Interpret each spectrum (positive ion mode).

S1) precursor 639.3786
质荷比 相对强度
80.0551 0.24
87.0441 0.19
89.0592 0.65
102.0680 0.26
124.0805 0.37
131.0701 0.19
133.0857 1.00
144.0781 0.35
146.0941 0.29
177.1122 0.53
Fragments with one fitting formula: 89.0592 C4H9O2+, 87.0441 C4H7O2+. Possible markers: 89.0592 (polyethylene glycol unit). No confident formula. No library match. Retention 325 s.

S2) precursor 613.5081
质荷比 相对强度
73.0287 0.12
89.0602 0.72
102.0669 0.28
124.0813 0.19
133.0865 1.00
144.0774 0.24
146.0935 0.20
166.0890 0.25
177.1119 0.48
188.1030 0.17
Fragments with one fitting formula: 133.0865 C6H13O3+, 89.0602 C4H9O2+, 73.0287 C3H5O2+. Possible markers: 133.0865 (polyethylene glycol unit), 89.0602 (polyethylene glycol unit). No confident formula. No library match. Retention 322 s.

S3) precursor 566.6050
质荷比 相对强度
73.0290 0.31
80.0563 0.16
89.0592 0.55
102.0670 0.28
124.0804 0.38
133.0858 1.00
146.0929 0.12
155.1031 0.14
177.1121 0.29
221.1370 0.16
Fragments with one fitting formula: 133.0858 C6H13O3+, 89.0592 C4H9O2+, 73.0290 C3H5O2+. Possible markers: 133.0858 (polyethylene glycol unit), 89.0592 (polyethylene glycol unit). No confident formula. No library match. Retention 325 s.

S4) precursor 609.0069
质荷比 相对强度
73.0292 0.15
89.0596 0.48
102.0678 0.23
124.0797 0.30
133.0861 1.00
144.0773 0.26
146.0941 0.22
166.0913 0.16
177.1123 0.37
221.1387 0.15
Fragments with one fitting formula: 133.0861 C6H13O3+, 89.0596 C4H9O2+. Possible markers: 133.0861 (polyethylene glycol unit), 89.0596 (polyethylene glycol unit). No confident formula. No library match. Retention 322 s.

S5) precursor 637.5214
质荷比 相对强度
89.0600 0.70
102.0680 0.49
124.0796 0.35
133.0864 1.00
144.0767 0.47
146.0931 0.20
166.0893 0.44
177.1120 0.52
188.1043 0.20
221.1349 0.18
Fragments with one fitting formula: 144.0767 C5H10N3O2+, 133.0864 C6H13O3+, 89.0600 C4H9O2+. Possible markers: 133.0864 (polyethylene glycol unit), 89.0600 (polyethylene glycol unit). No confident formula. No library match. Retention 323 s.

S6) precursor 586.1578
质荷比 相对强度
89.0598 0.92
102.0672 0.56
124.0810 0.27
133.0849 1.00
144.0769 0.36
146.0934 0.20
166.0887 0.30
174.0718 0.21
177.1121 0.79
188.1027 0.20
Fragments with one fitting formula: 144.0769 C5H10N3O2+, 89.0598 C4H9O2+. Possible markers: 89.0598 (polyethylene glycol unit). No confident formula. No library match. Retention 320 s.

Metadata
Acquired on: maXis
Preparation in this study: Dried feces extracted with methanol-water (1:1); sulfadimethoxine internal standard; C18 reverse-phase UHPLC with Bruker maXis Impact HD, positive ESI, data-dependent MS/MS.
Run type: standard
Material: standard mix
Method: C18 positive ESI maXis
Study: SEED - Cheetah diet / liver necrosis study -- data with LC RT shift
